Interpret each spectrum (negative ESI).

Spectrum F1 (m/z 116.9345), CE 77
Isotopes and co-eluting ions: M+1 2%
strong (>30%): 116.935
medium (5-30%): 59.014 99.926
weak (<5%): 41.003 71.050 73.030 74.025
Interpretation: Unassigned. Elutes at 5.4 min.

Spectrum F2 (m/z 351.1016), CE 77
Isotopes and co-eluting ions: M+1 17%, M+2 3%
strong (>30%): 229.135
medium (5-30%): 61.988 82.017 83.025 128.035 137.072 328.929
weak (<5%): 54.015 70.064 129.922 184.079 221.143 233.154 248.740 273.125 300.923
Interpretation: Best ion formula, uncertain: C16H19N2O5S-. This ion alone may not settle the call. Estimated probability 0.56. Elutes at 5.3 min.
Annotated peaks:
273.125 = C15H17N2O3- loss of CH2O2S
229.135 = C14H17N2O- loss of C2H2O4S
137.072 = C7H9N2O-
128.035 = C5H6NO3-
83.025 = C3H3N2O-

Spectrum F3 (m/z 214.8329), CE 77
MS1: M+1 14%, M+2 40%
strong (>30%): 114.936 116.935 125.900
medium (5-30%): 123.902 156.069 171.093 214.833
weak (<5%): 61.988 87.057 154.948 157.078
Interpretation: Likely inorganic or metal-containing ion. Estimated probability 0.80. Elutes at 5.4 min.

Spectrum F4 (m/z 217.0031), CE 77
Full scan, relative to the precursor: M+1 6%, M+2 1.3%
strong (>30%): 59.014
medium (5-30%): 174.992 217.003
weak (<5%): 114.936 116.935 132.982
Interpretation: Candidate ion formulas, none certain: C4H11O6P2-, score 0.09. Neutral losses: C2H2O to 174.992. By mass alone: 59.014 C2H3O2-. Elutes at 5.5 min.

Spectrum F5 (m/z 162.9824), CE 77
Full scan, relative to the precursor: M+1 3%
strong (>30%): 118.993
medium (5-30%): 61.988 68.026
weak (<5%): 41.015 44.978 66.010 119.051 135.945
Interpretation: Likely PFPrA, O=C(O)C(F)(F)C(F)(F)F or a close isomer (C3HF5O2, [M-H]-). Estimated probability 0.86. Elutes at 5.4 min.
Ranked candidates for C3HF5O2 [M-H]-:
PFPrA, O=C(O)C(F)(F)C(F)(F)F (45%)
other (55%)
Annotated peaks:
118.993 = C2F5- loss of CO2

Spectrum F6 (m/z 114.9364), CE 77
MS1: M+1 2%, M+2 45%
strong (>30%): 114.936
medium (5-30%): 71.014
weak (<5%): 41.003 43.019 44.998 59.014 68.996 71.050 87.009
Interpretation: Unknown. Elutes at 5.4 min.

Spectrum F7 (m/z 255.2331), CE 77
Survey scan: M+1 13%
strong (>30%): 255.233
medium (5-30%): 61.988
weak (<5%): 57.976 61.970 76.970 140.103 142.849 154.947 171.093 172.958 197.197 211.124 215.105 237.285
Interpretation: Composition C16H31O2-; not identified further. Elutes at 5.4 min.

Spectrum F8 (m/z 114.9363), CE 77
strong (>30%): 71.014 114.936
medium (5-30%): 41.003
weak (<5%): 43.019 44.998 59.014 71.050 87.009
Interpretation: Unassigned. The spectrum may be mixed. Elutes at 5.3 min.

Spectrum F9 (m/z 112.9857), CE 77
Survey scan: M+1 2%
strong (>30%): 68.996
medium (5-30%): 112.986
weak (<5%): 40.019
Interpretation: [M-H]- of C2HF3O2, probably Trifluoroacetic acid, O=C(O)C(F)(F)F. Class: Carboxylic acids and derivatives. Estimated probability 0.82. Elutes at 5.4 min.
Ranked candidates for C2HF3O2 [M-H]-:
Trifluoroacetic acid, O=C(O)C(F)(F)F (82%)
other (18%)
Annotated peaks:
112.986 = precursor
68.996 = CF3- loss of CO2

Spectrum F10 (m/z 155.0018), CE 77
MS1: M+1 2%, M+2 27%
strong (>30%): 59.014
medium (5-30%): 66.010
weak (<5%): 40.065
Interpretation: Best ion formula, uncertain: C3H7O5S-. This scan alone may not settle the call. Estimated probability 0.82. Elutes at 5.4 min.
Annotated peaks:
59.014 = C2H3O2- loss of CH4O3S

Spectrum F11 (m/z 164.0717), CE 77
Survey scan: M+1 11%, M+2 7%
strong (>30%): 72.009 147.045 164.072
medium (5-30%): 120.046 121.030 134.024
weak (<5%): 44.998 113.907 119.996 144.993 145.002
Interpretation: [M-H]- of C9H11NO2, probably Phenylalanine, NC(Cc1ccccc1)C(=O)O. Class: Carboxylic acids and derivatives. Estimated probability 0.87. Elutes at 5.4 min.
Ranked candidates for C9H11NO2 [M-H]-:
Phenylalanine, NC(Cc1ccccc1)C(=O)O (87%)
other (13%)
Annotated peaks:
164.072 = precursor
147.045 = C9H7O2- loss of NH3
121.030 = C7H5O2- loss of C2H5N
120.046 = C7H6NO- loss of C2H4O
72.009 = C2H2NO2- loss of C7H8

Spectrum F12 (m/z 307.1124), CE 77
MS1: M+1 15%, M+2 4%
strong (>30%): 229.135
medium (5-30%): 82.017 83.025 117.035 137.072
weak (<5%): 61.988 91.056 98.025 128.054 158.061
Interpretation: [M-H]- of C15H20N2O3S, probably benzylpenilloic acid, CC1(C)SC(CNC(=O)Cc2ccccc2)NC1C(=O)O. Class: Carboxylic acids and derivatives. Estimated probability 0.73. Elutes at 5.3 min.
Ranked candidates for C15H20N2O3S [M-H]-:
benzylpenilloic acid, CC1(C)SC(CNC(=O)Cc2ccccc2)NC1C(=O)O (73%)
other (27%)
Annotated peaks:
229.135 = C14H17N2O- loss of CH2O2S
158.061 = C10H8NO- loss of C5H11NO2S
137.072 = C7H9N2O- loss of C8H10O2S
117.035 = C8H5O- (piece *C(=O)Cc1ccccc1)
98.025 = C4H4NO2-
83.025 = C3H3N2O-

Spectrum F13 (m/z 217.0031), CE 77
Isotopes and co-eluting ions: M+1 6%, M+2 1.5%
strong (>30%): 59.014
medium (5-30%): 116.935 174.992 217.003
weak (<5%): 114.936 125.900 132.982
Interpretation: Neutral losses: C2H2O to 174.992. By mass alone: 59.014 C2H3O2-. Elutes at 5.4 min.

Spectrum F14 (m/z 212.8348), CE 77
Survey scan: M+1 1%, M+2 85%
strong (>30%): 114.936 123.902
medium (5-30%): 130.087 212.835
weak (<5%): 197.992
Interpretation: Likely inorganic or metal-containing ion. This scan alone may not settle the call. Estimated probability 0.78. Elutes at 5.4 min.

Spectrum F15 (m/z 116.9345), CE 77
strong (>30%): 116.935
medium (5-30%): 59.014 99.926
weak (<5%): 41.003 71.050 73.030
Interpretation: Unknown. Elutes at 5.4 min.

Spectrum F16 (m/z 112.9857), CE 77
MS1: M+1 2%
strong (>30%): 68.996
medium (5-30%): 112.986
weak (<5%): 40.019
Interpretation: [M-H]- of C2HF3O2, probably Trifluoroacetic acid, O=C(O)C(F)(F)F. Class: Carboxylic acids and derivatives. Estimated probability 0.82. Elutes at 5.4 min.
Ranked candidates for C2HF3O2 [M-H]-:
Trifluoroacetic acid, O=C(O)C(F)(F)F (82%)
other (18%)
Annotated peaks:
112.986 = precursor
68.996 = CF3- loss of CO2

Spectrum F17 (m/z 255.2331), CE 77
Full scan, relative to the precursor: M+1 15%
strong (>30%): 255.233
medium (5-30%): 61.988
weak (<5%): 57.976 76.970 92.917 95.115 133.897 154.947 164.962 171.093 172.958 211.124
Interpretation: Composition C16H31O2-; not identified further. Elutes at 5.5 min.

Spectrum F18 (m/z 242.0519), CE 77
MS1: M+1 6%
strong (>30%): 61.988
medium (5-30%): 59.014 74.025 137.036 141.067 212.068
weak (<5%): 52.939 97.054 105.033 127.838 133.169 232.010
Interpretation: Candidate ion formulas, none certain: C6H12NO9-, score 0.76. Assuming C6H12NO9-: fragments: 74.025 C2H4NO2-, 59.014 C2H3O2-. Neutral losses: C6H12O6 to 61.988. Elutes at 5.4 min.

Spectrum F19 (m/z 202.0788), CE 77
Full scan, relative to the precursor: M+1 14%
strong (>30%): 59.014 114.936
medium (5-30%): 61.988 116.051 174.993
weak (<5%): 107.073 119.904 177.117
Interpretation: Unassigned. Elutes at 5.4 min.

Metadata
Organism or sample type: Mus musculus
Acquired on: Thermo orbitrap exploris 240
Study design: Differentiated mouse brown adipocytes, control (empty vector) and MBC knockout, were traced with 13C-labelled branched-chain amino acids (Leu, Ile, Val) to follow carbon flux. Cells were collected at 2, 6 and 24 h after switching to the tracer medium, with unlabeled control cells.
Material: differentiated brown adipocytes
Treatment: unlabeled BCAA
Genotype: control (empty vector)
Sample: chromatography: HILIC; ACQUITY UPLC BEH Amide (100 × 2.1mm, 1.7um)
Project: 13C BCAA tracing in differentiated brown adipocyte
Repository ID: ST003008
